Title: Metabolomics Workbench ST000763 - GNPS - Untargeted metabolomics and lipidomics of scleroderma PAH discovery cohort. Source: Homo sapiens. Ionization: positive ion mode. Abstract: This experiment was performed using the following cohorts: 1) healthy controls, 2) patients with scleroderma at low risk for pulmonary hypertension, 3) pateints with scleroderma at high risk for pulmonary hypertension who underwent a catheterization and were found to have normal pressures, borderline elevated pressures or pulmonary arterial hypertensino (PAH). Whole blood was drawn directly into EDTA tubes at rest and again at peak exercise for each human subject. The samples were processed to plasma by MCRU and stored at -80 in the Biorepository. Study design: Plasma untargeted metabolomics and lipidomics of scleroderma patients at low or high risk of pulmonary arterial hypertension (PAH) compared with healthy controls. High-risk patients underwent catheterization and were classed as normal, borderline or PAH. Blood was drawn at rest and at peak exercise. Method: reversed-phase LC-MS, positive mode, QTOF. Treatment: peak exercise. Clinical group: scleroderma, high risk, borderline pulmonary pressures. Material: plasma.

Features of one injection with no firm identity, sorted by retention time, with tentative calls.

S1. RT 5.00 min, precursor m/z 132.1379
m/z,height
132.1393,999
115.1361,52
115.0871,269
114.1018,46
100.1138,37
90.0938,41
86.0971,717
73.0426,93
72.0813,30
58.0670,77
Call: Losses from the precursor: C2H6O to 86.0971. Fragments with one fitting formula: 86.0971 C5H12N+. Often a marker: 86.0971 (leucine or isoleucine immonium); isomers are possible.

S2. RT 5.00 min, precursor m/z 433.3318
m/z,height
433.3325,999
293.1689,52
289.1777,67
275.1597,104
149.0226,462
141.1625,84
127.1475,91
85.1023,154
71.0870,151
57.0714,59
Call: Composition C27H45O4+; not identified further. This scan alone may not settle the call. Estimated probability 0.96.
Fragment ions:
m/z 85.1023 C6H13+
m/z 127.1475 C9H19+
m/z 149.0226 C8H5O3+
m/z 289.1777 C18H25O3+
m/z 433.3325 C27H45O4+ (precursor)

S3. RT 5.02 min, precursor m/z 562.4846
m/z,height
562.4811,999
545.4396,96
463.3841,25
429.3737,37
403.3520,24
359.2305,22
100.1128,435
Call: Fragments with one fitting formula: 100.1128 C6H14N+. Tentative formulas, best first: C35H64NO4+ (score 0.30, explains 64%).

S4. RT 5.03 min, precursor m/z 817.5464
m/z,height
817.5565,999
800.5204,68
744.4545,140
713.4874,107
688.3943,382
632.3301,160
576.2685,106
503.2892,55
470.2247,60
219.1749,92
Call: Tentative composition C48H73N4O7+. This scan alone may not settle the call. Estimated probability 0.71.
Fragment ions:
m/z 219.1749 C15H23O+
m/z 576.2685 C32H38N3O7+
m/z 632.3301 C36H46N3O7+
m/z 688.3943 C40H54N3O7+
m/z 744.4545 C44H62N3O7+ (loss of C4H11N)
m/z 800.5204 C48H70N3O7+ (loss of NH3)
m/z 817.5565 C48H73N4O7+ (precursor)

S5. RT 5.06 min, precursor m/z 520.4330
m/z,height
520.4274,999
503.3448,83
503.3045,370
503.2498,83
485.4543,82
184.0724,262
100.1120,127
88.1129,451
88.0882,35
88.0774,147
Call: Fragments with one fitting formula: 100.1120 C6H14N+, 88.1129 C5H14N+, 88.0882 C3H10N3+.

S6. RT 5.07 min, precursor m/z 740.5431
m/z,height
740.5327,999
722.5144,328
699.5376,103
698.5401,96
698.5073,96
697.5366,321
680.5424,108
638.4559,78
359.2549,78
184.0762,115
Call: Losses from the precursor: HNCO to 697.5366.

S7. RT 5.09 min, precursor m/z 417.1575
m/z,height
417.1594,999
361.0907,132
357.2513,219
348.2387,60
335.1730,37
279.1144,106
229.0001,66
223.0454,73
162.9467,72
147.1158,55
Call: Tentative composition C19H31O6P2+.

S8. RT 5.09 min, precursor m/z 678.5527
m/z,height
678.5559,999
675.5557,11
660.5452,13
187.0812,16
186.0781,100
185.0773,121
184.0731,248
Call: Tentative formulas, best first: C36H77N3O6P+ (score 0.51, explains 78%). If right, neutral C36H76N3O6P, [M+H]+.

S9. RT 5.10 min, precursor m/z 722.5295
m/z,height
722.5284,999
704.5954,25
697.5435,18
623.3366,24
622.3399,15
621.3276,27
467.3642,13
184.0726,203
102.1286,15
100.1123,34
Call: Tentative composition C38H77NO9P+. This scan alone may not settle the call. Estimated probability 0.72.
Fragment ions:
m/z 100.1123 C6H14N+
m/z 102.1286 C6H16N+
m/z 184.0726 C5H15NO4P+
m/z 722.5284 C38H77NO9P+ (precursor)

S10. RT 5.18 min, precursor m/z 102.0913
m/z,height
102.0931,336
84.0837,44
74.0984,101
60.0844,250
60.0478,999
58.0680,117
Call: Tentative composition C5H12NO+.

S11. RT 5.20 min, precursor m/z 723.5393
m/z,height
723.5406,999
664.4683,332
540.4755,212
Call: Tentatively the lipid SM 34:2;O2 (C39H77N2O6P, [M+Na]+). Estimated probability 0.55.
Fragment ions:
m/z 664.4683 C36H68NNaO6P+ (loss of C3H9N)
m/z 723.5406 C39H77N2NaO6P+ (precursor)

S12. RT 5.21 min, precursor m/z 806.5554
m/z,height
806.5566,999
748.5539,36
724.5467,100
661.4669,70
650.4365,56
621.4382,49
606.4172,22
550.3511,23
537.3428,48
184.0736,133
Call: Tentative composition C42H81NO11P+. Estimated probability 0.51.
Fragment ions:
m/z 184.0736 C5H15NO4P+
m/z 550.3511 C27H53NO8P+
m/z 650.4365 C33H65NO9P+
m/z 724.5467 C38H79NO9P+ (loss of C4H2O2)
m/z 806.5566 C42H81NO11P+ (precursor)

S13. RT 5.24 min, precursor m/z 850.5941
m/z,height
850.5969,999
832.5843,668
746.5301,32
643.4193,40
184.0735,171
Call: Probably PC 40:6;O, C48H84NO9P, as [M+H]+. Estimated probability 0.85.
Fragment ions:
m/z 184.0735 C5H15NO4P+
m/z 832.5843 C48H83NO8P+ (loss of H2O)
m/z 850.5969 C48H85NO9P+ (precursor)

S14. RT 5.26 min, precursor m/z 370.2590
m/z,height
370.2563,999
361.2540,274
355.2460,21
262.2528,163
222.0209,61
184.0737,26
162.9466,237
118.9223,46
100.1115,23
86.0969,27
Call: Fragments with one fitting formula: 100.1115 C6H14N+, 86.0969 C5H12N+.

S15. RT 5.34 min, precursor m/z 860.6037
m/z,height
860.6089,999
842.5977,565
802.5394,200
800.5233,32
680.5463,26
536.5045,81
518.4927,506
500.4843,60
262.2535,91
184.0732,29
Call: Tentatively the lipid Hex2Cer 34:2;O2 (C46H85NO13, [M+H]+). Estimated probability 0.82.
Fragment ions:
m/z 262.2535 C18H32N+
m/z 500.4843 C34H62NO+
m/z 518.4927 C34H64NO2+
m/z 536.5045 C34H66NO3+
m/z 680.5463 C40H74NO7+
m/z 842.5977 C46H84NO12+ (loss of H2O)
m/z 860.6089 C46H86NO13+ (precursor)
